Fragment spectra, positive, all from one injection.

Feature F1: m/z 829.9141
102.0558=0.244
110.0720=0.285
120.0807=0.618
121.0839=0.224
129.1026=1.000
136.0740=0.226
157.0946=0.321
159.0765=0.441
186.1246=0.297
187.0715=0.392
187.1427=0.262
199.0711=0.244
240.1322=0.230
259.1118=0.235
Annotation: Small ions: 120.0807 C8H10N+, 102.0558 C4H8NO2+. Possible markers: 120.0807 (phenylalanine immonium). Formula: undetermined. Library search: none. It comes off at 7.2 min.

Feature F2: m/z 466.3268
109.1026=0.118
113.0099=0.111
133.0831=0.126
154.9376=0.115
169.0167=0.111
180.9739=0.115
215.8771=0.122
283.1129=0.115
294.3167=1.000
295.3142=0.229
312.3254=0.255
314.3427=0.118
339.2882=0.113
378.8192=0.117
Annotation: Tentatively the lipid LPE O-18:1 (C23H48NO6P, [M+H]+). It comes off at 10.1 min.

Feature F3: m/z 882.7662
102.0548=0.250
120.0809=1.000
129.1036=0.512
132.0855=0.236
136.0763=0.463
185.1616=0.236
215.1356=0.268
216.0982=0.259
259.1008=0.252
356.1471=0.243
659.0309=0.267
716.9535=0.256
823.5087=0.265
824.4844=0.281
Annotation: Small ions: 136.0763 C8H10NO+, 120.0809 C8H10N+, 102.0548 C4H8NO2+. Possible markers: 136.0763 (tyrosine immonium), 120.0809 (phenylalanine immonium). Formula: undetermined. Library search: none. It comes off at 7.4 min.

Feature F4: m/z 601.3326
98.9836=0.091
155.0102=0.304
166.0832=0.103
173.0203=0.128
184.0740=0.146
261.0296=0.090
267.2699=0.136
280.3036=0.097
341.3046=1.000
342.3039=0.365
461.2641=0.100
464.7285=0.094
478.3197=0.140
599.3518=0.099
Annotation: Tentatively the lipid LPI 18:0 (C27H53O12P, [M+H]+). It comes off at 9.2 min.
Assigned peaks: m/z 98.9836 H4O4P+; m/z 155.0102 C3H8O5P+; m/z 173.0203 C3H10O6P+; m/z 261.0296 C13H10O4P+; m/z 341.3046 C21H41O3+

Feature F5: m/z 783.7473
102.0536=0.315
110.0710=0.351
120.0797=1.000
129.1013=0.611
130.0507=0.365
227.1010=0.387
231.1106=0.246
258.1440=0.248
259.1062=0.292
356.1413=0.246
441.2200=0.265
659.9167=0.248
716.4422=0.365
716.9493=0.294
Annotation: Small ions: 102.0536 C4H8NO2+. Formula: undetermined. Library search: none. It comes off at 7.1 min.

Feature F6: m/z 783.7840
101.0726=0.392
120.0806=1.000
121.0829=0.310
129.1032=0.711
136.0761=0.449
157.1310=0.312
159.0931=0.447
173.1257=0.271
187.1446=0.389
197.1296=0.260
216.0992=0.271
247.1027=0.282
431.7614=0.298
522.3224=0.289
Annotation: Small ions: 136.0761 C8H10NO+, 129.1032 C6H13N2O+, 120.0806 C8H10N+. Possible markers: 136.0761 (tyrosine immonium), 120.0806 (phenylalanine immonium). Formula: undetermined. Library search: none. It comes off at 7.5 min.

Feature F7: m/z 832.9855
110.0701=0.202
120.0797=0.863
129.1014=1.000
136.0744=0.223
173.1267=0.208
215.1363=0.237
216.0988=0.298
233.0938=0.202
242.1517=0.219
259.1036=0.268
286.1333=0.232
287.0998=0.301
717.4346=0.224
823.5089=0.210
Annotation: Formula: undetermined. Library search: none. It comes off at 7.1 min.

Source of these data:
Organism or sample type: Homo sapiens
MS platform: maXis
Study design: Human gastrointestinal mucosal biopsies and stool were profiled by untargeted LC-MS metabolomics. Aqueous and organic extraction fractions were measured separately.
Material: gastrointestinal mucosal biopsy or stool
Method: aqueous extract, maXis
Dataset: Human dataset
